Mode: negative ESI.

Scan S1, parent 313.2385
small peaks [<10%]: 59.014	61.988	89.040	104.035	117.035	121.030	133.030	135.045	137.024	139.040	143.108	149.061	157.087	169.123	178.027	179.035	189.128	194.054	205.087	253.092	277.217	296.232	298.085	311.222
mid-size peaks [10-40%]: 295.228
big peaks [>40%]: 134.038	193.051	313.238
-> Ion formula probably C18H33O4-. Collision energy 27.5.

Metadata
Species named by the depositors: Coriandrum sativum
Instrument: Q Exactive
Title: Reference metabolome of Coriandrum sativum, several tissues, redundant spectra removed
